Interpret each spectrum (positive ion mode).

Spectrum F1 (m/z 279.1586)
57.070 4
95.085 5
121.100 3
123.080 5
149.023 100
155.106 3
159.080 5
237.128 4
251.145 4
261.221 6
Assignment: C16H23O4+; most likely C16H22O4 as [M+H]+. No structure assigned. Likely class: Benzene and substituted derivatives. Observed at 583 s.
Ranked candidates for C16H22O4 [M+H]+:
  Dibutyl phthalate, CCCCOC(=O)c1ccccc1C(=O)OCCCC 16%
  Diisobutyl phthalate, CC(C)COC(=O)c1ccccc1C(=O)OCC(C)C 8%
  MEHP, CCCCC(CC)COC(=O)c1ccccc1C(=O)O 6%
  Octyl hydrogen phthalate, CCCCCCCCOC(=O)c1ccccc1C(=O)O 5%
  di-sec-butyl phthalate, CCC(C)OC(=O)c1ccccc1C(=O)OC(C)CC 4%
  not listed 61%
Peak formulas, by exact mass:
  57.070 C4H9+
  95.085 C7H11+
  123.080 C8H11O+
  149.023 C8H5O3+
  159.080 C11H11O+

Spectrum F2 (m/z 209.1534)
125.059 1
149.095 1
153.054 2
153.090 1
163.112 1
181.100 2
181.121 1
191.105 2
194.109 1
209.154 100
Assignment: The ion is C13H21O2+. This scan alone may not settle the call. Observed at 561 s.

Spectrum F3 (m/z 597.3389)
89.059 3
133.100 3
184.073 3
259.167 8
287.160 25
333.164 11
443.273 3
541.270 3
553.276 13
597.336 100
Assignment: Ion formula probably C33H50NaO8+. Observed at 611 s.
Ranked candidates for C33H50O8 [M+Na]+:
  CCCCC1(OC)CCC2(CCC(C)C(CC=C(C)C=CC(O)C(C)C=CC(=O)O)O2)OC1C=CC(C)=CC(=O)O 9%
  Milbemycin beta10, CCC1OC2(CCC1C)CC1CC(CC=C(C)CC(C)C=CC=C(CO)C3(O)C(C=C(C)C(OC)C3O)C(=O)O1)O2 5%
  CCCCC1(C(C=CC(C)=CC(=O)O)OC)CCC2(CCC(C)C(CC=C(C)C=CC(O)C(C)C=CC(=O)O)O2)O1 4%
  not listed 82%
Peak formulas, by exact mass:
  133.100 C10H13+
  259.167 C17H23O2+
  287.160 C16H24NaO3+
  553.276 C30H42NaO8+ (loss of C3H8)
  597.336 precursor

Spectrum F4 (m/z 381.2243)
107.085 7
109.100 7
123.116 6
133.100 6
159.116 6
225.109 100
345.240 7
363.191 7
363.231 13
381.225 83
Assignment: Fragments with one fitting formula: 159.116 C12H15+, 133.100 C10H13+, 123.116 C9H15+, 109.100 C8H13+, 107.085 C8H11+. Observed at 572 s.

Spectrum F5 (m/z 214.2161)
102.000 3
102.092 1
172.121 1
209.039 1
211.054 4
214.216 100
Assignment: The ion is C13H28NO+. This scan alone may not settle the call. Observed at 562 s.

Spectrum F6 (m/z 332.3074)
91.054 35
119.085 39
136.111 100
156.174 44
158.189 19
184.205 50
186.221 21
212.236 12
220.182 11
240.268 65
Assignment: Fragments with one fitting formula: 158.189 C10H24N+, 156.174 C10H22N+, 119.085 C9H11+, 91.054 C7H7+. Often a marker: 91.054 (benzyl or tropylium); isomers are possible. Tentative formulas, best first: C20H43ClN+ 0.12. Observed at 550 s.

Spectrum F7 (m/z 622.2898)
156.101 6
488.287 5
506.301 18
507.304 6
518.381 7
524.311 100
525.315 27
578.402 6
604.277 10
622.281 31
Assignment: Neutral losses: H3PO4 to 524.311. Fragments with one fitting formula: 156.101 C8H14NO2+. Tentative formulas, best first: C33H46NNaO7P+ 0.37. Observed at 557 s.

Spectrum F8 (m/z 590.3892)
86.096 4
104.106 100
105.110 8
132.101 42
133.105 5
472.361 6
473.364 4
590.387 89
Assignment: Fragments with one fitting formula: 132.101 C6H14NO2+, 104.106 C5H14NO+. Often a marker: 104.106 (choline); isomers are possible. Tentative formulas, best first: C30H56NO10+ 0.74. Observed at 553 s.

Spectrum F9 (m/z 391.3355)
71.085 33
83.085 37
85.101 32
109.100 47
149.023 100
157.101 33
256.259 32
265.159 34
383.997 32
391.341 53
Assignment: Ion formula probably C29H43+. This scan alone may not settle the call. Observed at 628 s.
Peak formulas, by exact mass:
  71.085 C5H11+
  83.085 C6H11+
  85.101 C6H13+
  109.100 C8H13+
  157.101 C12H13+

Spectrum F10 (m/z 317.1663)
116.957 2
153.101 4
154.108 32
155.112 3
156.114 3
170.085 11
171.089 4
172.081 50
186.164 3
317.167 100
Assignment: Fragments with one fitting formula: 154.108 C6H12N5+, 153.101 C8H13N2O+. Observed at 558 s.

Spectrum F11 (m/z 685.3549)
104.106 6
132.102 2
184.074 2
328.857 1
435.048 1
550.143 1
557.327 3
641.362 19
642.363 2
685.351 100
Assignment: C36H54NaO11+; most likely C36H54O11 as [M+Na]+. No structure assigned. Observed at 553 s.
Peak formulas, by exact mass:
  641.362 C35H54NaO9+ (loss of CO2)
  685.351 precursor

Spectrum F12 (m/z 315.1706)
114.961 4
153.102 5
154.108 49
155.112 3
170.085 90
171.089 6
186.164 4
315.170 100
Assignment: Fragments with one fitting formula: 154.108 C6H12N5+, 153.102 C8H13N2O+. Observed at 556 s.

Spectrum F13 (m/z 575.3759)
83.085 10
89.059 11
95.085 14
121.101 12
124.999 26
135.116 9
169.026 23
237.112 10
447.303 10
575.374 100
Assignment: [M+Na]+ of C28H56O10; probably CCCCCCCCCCCC(=O)OCCOCCOCCOCCOCCOCCOCCOCCO or a near isomer. Likely class: Fatty Acyls. Another ion of the same compound would help confirm this. Observed at 588 s.
Peak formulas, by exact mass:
  83.085 C6H11+
  89.059 C4H9O2+
  95.085 C7H11+
  121.101 C9H13+
  135.116 C10H15+
  575.374 precursor

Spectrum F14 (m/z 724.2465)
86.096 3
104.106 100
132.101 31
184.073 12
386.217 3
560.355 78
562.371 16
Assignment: Fragments with one fitting formula: 132.101 C6H14NO2+, 104.106 C5H14NO+. Often a marker: 104.106 (choline); isomers are possible. Observed at 552 s.

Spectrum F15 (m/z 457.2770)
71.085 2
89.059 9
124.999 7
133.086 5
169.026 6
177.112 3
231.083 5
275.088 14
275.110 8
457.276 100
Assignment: Ion formula probably C22H42NaO8+. Observed at 586 s.
Ranked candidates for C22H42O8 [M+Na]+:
  CCCCCCCCCCCC(=O)OCC(O)C1OCC(OCCO)C1OCCO 49%
  not listed 51%
Peak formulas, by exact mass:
  71.085 C5H11+
  89.059 C4H9O2+
  133.086 C6H13O3+
  177.112 C8H17O4+
  231.083 C8H16NaO6+
  457.276 precursor

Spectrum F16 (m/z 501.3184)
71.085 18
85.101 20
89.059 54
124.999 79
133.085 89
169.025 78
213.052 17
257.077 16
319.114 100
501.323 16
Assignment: [M+H]+ of C23H49O9P; a weak lead is CCCCCCCCCCCCCOCCOCCOCCOCCOCCOP(=O)(O)O or something close to it. Likely class: Organic phosphoric acids and derivatives. Observed at 581 s.
Ranked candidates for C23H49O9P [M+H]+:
  CCCCCCCCCCCCCOCCOCCOCCOCCOCCOP(=O)(O)O 21%
  not listed 79%
Peak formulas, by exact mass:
  71.085 C5H11+
  85.101 C6H13+
  89.059 C4H9O2+
  124.999 C2H6O4P+
  133.085 C6H13O3+
  169.025 C4H10O5P+
  213.052 C6H14O6P+
  257.077 C8H18O7P+
  319.114 C10H24O9P+

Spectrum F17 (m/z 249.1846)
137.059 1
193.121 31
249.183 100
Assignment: Likely 3',5'-Bis(tert-butyl)-4'-hydroxyacetophenone, CC(=O)c1cc(C(C)(C)C)c(O)c(C(C)(C)C)c1 (C16H24O2, [M+H]+). Observed at 565 s.
Ranked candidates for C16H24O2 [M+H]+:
  3',5'-Bis(tert-butyl)-4'-hydroxyacetophenone, CC(=O)c1cc(C(C)(C)C)c(O)c(C(C)(C)C)c1 85%
  1-(3,5-dibutyl-4-hydroxyphenyl)ethanone, CCCCc1cc(C(C)=O)cc(CCCC)c1O 4%
  not listed 11%
Peak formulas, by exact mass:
  193.121 C12H17O2+ from *c1cc(C(C)=O)cc(C(C)(C)C)c1O
  249.183 precursor

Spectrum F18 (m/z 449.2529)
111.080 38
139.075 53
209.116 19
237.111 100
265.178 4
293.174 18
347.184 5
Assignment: Ion formula probably C25H37O7+. Observed at 598 s.
Peak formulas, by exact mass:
  111.080 C7H11O+
  139.075 C8H11O2+
  209.116 C12H17O3+
  237.111 C13H17O4+
  265.178 C16H25O3+
  293.174 C17H25O4+
  347.184 C20H27O5+

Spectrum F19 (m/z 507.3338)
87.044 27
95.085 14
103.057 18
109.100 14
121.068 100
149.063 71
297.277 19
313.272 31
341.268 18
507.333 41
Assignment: Fragments with one fitting formula: 109.100 C8H13+, 95.085 C7H11+, 87.044 C4H7O2+. Observed at 552 s.

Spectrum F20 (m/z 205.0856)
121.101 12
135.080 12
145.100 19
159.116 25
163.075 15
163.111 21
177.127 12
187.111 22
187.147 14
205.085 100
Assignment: Ion formula probably C12H13O3+. Observed at 584 s.

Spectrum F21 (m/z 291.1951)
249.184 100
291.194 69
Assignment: Likely Octinoxate, CCCCC(CC)COC(=O)C=Cc1ccc(OC)cc1 (C18H26O3, [M+H]+). This scan alone may not settle the call. Observed at 548 s.
Ranked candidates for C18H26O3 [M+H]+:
  Octinoxate, CCCCC(CC)COC(=O)C=Cc1ccc(OC)cc1 83%
  COc1cc(C)c(OC(C)=O)c2c1C(C)CCC2C(C)C 4%
  not listed 13%
Peak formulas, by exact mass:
  249.184 C16H25O2+ (loss of C2H2O)
  291.194 precursor

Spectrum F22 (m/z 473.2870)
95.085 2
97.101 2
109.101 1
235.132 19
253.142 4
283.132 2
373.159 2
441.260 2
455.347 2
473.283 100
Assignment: C26H42NaO6+; most likely C26H42O6 as [M+Na]+. No structure assigned. This scan alone may not settle the call. Observed at 601 s.
Peak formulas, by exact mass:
  95.085 C7H11+
  97.101 C7H13+
  109.101 C8H13+
  235.132 C14H19O3+
  253.142 C14H21O4+
  373.159 C19H26NaO6+
  441.260 C25H38NaO5+ (loss of CH4O)
  473.283 precursor

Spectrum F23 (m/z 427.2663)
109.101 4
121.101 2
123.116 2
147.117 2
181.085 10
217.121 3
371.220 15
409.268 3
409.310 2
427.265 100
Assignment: Fragments with one fitting formula: 147.117 C11H15+, 123.116 C9H15+, 109.101 C8H13+. Observed at 616 s.

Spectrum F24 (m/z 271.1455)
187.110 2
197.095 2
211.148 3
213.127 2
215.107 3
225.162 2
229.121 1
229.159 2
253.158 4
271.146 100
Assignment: Reads as calcium adduct ion (CaC12H25NO3+). Observed at 580 s.

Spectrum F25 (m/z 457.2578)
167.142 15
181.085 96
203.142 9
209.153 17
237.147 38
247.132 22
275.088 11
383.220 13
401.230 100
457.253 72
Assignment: Tentative formulas, best first: C27H37O6+ 0.82. If C27H37O6+: assigned ions: 401.230 C24H33O5+, 383.220 C24H31O4+, 247.132 C15H19O3+, 237.147 C14H21O3+, 209.153 C13H21O2+, 203.142 C14H19O+, 181.085 C10H13O3+, 167.142 C11H19O+. Observed at 610 s.

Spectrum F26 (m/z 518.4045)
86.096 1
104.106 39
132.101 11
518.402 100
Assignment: [M+H]+ of C28H55NO7; a weak lead is LDGCC 18:0, CCCCCCCCCCCCCCCCCC(=O)OCC(O)COC(OCC[N+](C)(C)C)C(=O)[O-] or something close to it. Observed at 578 s.
Ranked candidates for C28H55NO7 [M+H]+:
  LDGCC 18:0, CCCCCCCCCCCCCCCCCC(=O)OCC(O)COC(OCC[N+](C)(C)C)C(=O)[O-] 61%
  not listed 39%
Peak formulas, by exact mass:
  104.106 C5H14NO+
  132.101 C6H14NO2+
  518.402 precursor

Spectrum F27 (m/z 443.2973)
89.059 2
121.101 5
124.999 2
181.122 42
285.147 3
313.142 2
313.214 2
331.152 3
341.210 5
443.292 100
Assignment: Fragments with one fitting formula: 121.101 C9H13+, 89.059 C4H9O2+. Tentative formulas, best first: C22H44NaO7+ 0.11. Observed at 589 s.

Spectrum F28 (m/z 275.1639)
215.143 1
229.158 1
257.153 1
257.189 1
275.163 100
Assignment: The ion is C17H23O3+. This scan alone may not settle the call. Observed at 560 s.

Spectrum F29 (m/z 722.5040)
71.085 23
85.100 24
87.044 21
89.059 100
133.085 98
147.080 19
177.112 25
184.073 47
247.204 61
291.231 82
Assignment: Fragments with one fitting formula: 133.085 C6H13O3+, 89.059 C4H9O2+, 87.044 C4H7O2+, 85.100 C6H13+, 71.085 C5H11+. Often a marker: 133.085 (polyethylene glycol unit), 89.059 (polyethylene glycol unit); isomers are possible. Observed at 591 s.

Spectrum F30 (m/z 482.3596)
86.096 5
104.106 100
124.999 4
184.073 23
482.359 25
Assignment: Probably LPC O-16:0, C24H52NO6P, as [M+H]+. Observed at 569 s.
Peak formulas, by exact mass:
  86.096 C5H12N+
  104.106 C5H14NO+
  184.073 C5H15NO4P+
  482.359 precursor

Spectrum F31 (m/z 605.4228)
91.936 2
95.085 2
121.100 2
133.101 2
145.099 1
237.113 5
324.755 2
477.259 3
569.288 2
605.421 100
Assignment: Ion formula probably C30H62NaO10+. Another ion of the same compound would help confirm this. Observed at 602 s.

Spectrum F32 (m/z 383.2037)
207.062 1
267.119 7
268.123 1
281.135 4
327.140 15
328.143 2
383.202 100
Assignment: Likely Tributyl citrate, CCCCOC(=O)CC(O)(CC(=O)OCCCC)C(=O)OCCCC (C18H32O7, [M+Na]+). Likely class: Carboxylic acids and derivatives. Observed at 582 s.
Ranked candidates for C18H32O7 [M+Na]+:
  Tributyl citrate, CCCCOC(=O)CC(O)(CC(=O)OCCCC)C(=O)OCCCC 86%
  tris(2-methylpropyl) 2-hydroxypropane-1,2,3-tricarboxylate, CC(C)COC(=O)CC(O)(CC(=O)OCC(C)C)C(=O)OCC(C)C 6%
  not listed 8%
Peak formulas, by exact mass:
  267.119 C12H20NaO5+
  281.135 C13H22NaO5+
  327.140 C14H24NaO7+ (loss of C4H8)
  383.202 precursor

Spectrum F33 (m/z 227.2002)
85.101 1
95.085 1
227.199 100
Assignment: The ion is C14H27O2+. This scan alone may not settle the call. Observed at 590 s.
Peak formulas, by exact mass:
  85.101 C6H13+
  95.085 C7H11+
  227.199 precursor

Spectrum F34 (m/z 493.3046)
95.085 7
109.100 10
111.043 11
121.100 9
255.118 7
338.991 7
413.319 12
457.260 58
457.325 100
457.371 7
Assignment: Fragments with one fitting formula: 121.100 C9H13+, 111.043 C6H7O2+, 109.100 C8H13+, 95.085 C7H11+. Observed at 605 s.

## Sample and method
Source given for the study: environmental samples
Acquired on: LTQ Orbitrap Elite
This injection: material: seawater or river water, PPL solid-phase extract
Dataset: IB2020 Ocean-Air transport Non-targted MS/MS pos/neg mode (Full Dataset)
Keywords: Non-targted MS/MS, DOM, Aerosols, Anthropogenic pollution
